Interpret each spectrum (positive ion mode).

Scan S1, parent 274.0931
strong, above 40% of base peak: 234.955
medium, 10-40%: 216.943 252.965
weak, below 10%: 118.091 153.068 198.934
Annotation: Reads as inorganic or metal-containing ion. Estimated probability 0.80. Eluted at 1.7 min.

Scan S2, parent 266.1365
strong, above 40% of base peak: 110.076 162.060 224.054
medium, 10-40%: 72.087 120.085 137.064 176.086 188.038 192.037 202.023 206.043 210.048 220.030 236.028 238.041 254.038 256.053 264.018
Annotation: No confident formula. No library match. Eluted at 2.7 min.

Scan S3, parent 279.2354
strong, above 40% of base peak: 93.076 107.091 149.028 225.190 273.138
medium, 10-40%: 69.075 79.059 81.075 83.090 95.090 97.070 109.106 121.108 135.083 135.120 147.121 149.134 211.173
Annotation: Mass differences fit C5H8 to 211.173. Low-mass fragments fit 149.134 C11H17+. No confident formula. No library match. Eluted at 7.2 min.

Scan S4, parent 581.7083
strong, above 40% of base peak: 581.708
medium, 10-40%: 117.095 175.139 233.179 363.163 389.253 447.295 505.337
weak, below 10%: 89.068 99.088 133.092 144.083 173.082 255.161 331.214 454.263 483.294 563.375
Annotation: Low-mass fragments fit 144.083 C10H10N+. No confident formula. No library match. Eluted at 8.6 min.

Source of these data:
Species: Mus musculus
Instrument: impact
Preparation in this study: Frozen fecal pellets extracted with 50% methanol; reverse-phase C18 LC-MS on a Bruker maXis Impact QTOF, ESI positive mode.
Material: feces
Method: LC-MS C18 positive ESI, maXis Impact
Health: Chagas disease (infected)
Time: day 7 post-infection
Treatment: Trypanosoma cruzi infection (CL+Luc)
Latitude and longitude as deposited: 32.84 N, 117.26 W
Infection phase: post
Extract: 50% methanol
Repository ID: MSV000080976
